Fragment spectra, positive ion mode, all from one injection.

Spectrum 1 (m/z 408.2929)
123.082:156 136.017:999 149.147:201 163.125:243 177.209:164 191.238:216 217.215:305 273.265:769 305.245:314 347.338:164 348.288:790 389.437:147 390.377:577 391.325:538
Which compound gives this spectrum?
The ion is C24H42NO2S+. This scan alone may not settle the call. RT 30.5 min.

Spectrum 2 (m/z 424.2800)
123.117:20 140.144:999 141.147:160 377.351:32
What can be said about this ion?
Candidate ion formulas, none certain: C22H38N3O5+, score 0.12. Low-mass fragments fit 140.144 C9H18N+. RT 31.2 min.

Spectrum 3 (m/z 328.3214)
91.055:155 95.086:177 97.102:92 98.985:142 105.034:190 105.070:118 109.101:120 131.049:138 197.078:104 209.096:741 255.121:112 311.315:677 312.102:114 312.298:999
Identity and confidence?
Tentative composition C20H42NO2+. This scan alone may not settle the call. Much of the strong signal is not assigned to this ion. RT 30.6 min.

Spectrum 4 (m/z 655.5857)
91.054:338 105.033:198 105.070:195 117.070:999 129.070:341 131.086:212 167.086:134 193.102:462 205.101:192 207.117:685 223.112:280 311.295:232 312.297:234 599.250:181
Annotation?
Candidate ion formulas, none certain: C40H79O6+, score 0.77. The first would be C40H78O6 as [M+H]+. Assuming C40H79O6+: fragment formulas: 311.295 C20H39O2+, 167.086 C13H11+, 131.086 C10H11+, 129.070 C10H9+, 117.070 C9H9+, 105.070 C8H9+, 105.033 C7H5O+, 91.054 C7H7+. RT 31.2 min.

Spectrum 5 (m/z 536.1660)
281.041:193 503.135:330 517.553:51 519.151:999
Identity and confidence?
Likely siloxane background ion. This scan alone may not settle the call. Confidence 0.93. RT 30.6 min.

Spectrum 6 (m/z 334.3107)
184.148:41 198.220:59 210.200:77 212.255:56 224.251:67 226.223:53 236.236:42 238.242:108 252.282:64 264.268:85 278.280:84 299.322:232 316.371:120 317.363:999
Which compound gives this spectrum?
Tentative composition C22H40NO+. Much of the strong signal is not assigned to this ion. RT 30.7 min.

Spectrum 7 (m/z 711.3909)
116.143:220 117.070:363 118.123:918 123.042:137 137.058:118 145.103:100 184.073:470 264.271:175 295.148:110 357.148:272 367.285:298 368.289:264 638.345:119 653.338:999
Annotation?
Low-mass fragments fit 118.123 C6H16NO+, 117.070 C9H9+, 116.143 C7H18N+. RT 29.7 min.

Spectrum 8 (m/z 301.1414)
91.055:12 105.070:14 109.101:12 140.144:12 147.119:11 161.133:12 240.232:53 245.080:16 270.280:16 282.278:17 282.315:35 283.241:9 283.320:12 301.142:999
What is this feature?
Tentative composition C16H22NaO4+. RT 31.6 min.

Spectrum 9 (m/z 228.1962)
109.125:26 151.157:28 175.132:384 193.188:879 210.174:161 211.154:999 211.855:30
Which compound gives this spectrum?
Tentative composition C13H26NO2+. Much of the strong signal is not assigned to this ion. RT 30.6 min.

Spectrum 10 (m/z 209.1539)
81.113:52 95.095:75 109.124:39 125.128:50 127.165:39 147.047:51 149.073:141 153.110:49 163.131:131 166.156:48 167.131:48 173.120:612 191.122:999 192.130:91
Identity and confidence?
The ion is C13H21O2+. This scan alone may not settle the call. Much of the strong signal is not assigned to this ion. RT 30.8 min.

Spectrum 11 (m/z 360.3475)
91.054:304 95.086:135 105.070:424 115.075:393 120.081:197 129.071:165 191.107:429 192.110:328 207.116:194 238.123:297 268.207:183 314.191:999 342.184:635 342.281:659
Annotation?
Low-mass fragments fit 129.071 C10H9+, 120.081 C8H10N+, 105.070 C8H9+, 95.086 C7H11+, 91.054 C7H7+. RT 31.4 min.

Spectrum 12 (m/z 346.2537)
91.054:15 156.081:10 254.191:454[C18H24N+ (C7H8 lost)] 255.199:223[C18H25N+•] 262.159:14 310.312:18 328.322:20 346.254:999[C25H32N+ precursor]
Annotation?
Ion C25H32N+, likely [M+H]+ of C25H31N; structure open. Confidence 0.71. RT 30.1 min.

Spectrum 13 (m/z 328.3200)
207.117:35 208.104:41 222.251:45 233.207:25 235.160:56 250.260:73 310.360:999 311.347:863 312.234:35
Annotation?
The ion is C20H42NO2+. This scan alone may not settle the call. Much of the strong signal is not assigned to this ion. RT 31.1 min.

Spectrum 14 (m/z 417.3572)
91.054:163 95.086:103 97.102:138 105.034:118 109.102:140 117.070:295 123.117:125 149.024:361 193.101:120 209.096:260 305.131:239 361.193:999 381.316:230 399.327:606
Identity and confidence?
Low-mass fragments fit 123.117 C9H15+, 117.070 C9H9+, 109.102 C8H13+, 97.102 C7H13+, 95.086 C7H11+, 91.054 C7H7+. RT 29.7 min.

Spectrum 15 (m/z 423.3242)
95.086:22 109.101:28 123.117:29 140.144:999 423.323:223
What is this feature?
Tentative composition C29H43O2+. The call may need more than this one scan. Much of the strong signal is not assigned to this ion. RT 31.6 min.

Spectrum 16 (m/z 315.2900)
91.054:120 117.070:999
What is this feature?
Candidate ion formulas, none certain: C19H39O3+, score 0.70. The first would be C19H38O3 as [M+H]+. Low-mass fragments fit 91.054 C7H7+. RT 31.0 min.

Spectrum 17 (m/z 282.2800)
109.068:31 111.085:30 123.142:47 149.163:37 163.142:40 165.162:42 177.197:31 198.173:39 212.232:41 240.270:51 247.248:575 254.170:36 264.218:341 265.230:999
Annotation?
The ion is C18H36NO+. This scan alone may not settle the call. Much of the strong signal is not assigned to this ion. RT 30.0 min.

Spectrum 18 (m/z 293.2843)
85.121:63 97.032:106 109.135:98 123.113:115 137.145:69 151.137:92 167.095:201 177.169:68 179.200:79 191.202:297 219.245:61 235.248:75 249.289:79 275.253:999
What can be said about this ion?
The ion is C20H37O+. This scan alone may not settle the call. Much of the strong signal is not assigned to this ion. RT 30.0 min.

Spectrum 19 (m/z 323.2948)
91.054:518[C7H7+] 95.086:557[C7H11+] 105.034:465 109.101:761[C8H13+] 113.060:999[C6H9O2+] 123.081:408[C8H11O+] 123.117:859[C9H15+] 127.076:328[C7H11O2+] 137.096:408[C9H13O+] 137.133:696[C10H17+] 151.148:510[C11H19+] 245.097:813 277.289:386[C20H37+ (CH2O2 lost)] 323.293:705[C21H39O2+ precursor]
What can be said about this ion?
Ion C21H39O2+, likely [M+H]+ of C21H38O2; structure open. Confidence 0.72. RT 29.8 min.

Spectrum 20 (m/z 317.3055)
93.055:615[C3H9O3+] 95.086:834[C7H11+] 107.085:457[C8H11+] 109.101:520[C8H13+] 117.070:437 118.073:684 121.102:893[C9H13+] 135.080:678 135.117:999[C10H15+] 149.095:313 149.133:750[C11H17+] 163.148:537[C12H19+] 177.164:398 299.273:494
Annotation?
Tentatively the lipid MG O-16:0 (C19H40O3, [M+H]+). Confidence 0.59. RT 30.7 min.

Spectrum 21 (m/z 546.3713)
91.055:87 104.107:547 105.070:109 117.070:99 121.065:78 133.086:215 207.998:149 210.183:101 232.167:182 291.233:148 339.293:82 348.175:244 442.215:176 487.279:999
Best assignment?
Low-mass fragments fit 121.065 C8H9O+, 117.070 C9H9+, 105.070 C8H9+, 104.107 C5H14NO+, 91.055 C7H7+. RT 29.6 min.

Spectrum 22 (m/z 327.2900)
91.054:37[C7H7+] 95.086:102[C7H11+] 97.101:54[C7H13+] 98.984:33 105.034:70 105.070:46[C8H9+] 109.101:76[C8H13+] 111.117:26[C8H15+] 123.117:45[C9H15+] 205.101:23 253.253:32[C17H33O+ (C3H6O2 lost)] 271.264:110[C17H35O2+ (C3H4O lost)] 299.315:32 327.290:999[C20H39O3+ precursor]
Annotation?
Tentatively the lipid MG 17:0 (C20H40O4, [M+H-H2O]+). Confidence 0.50. RT 30.1 min.

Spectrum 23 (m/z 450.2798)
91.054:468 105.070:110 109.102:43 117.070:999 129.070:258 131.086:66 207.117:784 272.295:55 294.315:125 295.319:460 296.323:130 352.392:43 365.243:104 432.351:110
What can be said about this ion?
Low-mass fragments fit 131.086 C10H11+, 129.070 C10H9+, 117.070 C9H9+, 105.070 C8H9+, 91.054 C7H7+. RT 29.7 min.

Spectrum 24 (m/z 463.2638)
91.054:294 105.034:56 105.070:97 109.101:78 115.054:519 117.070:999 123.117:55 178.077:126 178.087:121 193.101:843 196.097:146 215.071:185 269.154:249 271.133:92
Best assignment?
Candidate ion formulas, none certain: C21H39N2O9+, score 0.16. Low-mass fragments fit 123.117 C9H15+, 117.070 C9H9+, 115.054 C9H7+, 109.101 C8H13+, 105.070 C8H9+, 91.054 C7H7+. RT 30.4 min.

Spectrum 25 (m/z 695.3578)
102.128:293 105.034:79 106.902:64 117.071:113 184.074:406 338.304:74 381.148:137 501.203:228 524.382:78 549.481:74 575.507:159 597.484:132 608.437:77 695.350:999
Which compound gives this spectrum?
Low-mass fragments fit 117.071 C9H9+, 102.128 C6H16N+. RT 31.5 min.

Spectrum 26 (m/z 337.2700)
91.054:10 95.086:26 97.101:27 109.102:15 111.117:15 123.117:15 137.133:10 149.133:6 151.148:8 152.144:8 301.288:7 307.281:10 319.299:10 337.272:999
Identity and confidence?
Candidate ion formulas, none certain: C16H37N2O5+, score 0.30. Low-mass fragments fit 137.133 C10H17+, 123.117 C9H15+, 111.117 C8H15+, 109.102 C8H13+, 97.101 C7H13+, 95.086 C7H11+, 91.054 C7H7+. RT 30.8 min.

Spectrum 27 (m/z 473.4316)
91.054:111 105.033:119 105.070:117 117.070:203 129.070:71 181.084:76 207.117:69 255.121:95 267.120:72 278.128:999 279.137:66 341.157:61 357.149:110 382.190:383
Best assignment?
Low-mass fragments fit 129.070 C10H9+, 117.070 C9H9+, 105.070 C8H9+, 91.054 C7H7+. RT 30.7 min.

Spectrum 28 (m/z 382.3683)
98.060:29 140.071:69 336.327:26 354.374:999[C23H48NO+ (CO lost)] 364.322:248 382.368:754[C24H48NO2+ precursor]
Which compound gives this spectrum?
Tentative composition C24H48NO2+. This scan alone may not settle the call. Confidence 0.71. RT 31.1 min.

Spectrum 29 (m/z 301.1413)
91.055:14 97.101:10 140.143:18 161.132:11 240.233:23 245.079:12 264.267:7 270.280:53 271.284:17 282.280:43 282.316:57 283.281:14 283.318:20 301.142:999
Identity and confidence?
The ion is C16H22NaO4+. This ion alone may not settle the call. RT 29.5 min.

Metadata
Species: Homo sapiens
Mass spectrometer: LTQ Orbitrap Velos
Extract: MPLEx chloroform/methanol, lipid phase
Treatment: icMERS-CoV infection
Time: 48 h
Method: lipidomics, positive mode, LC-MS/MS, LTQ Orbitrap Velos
Material: primary human airway epithelial cells
Data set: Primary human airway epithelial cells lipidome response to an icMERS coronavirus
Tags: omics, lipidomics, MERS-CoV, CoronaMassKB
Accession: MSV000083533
